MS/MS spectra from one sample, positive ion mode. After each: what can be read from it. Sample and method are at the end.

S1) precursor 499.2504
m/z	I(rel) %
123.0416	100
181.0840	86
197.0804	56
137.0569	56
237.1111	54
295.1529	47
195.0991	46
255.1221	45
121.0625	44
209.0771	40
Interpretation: Formula: undetermined. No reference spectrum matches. It comes off at 7.6 min.

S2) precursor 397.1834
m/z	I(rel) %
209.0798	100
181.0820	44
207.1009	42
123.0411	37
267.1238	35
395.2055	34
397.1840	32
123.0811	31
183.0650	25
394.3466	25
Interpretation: Ion formula probably C18H30NaO8+. A better scan would help confirm this. It comes off at 7.6 min.
Peak assignments: 397.1840 C18H30NaO8+ (precursor); 267.1238 C14H19O5+; 209.0798 C11H13O4+; 207.1009 C12H15O3+; 183.0650 C9H11O4+; 181.0820 C8H14NaO3+; 123.0811 C8H11O+

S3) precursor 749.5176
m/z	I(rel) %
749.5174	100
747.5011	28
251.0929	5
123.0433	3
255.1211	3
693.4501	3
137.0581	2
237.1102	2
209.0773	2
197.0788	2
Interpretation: Tentative formulas, best first: C41H74NaO10+ 0.14. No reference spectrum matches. It comes off at 7.6 min.

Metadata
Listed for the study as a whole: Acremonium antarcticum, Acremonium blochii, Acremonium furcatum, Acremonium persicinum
MS platform: impact HD
Preparation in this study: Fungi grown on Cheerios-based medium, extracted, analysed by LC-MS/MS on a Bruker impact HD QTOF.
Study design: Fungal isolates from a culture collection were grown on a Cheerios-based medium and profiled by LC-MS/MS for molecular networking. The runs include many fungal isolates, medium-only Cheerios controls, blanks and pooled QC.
Medium: Cheerios-based medium
Method: LC-MS/MS, Bruker impact HD
Study: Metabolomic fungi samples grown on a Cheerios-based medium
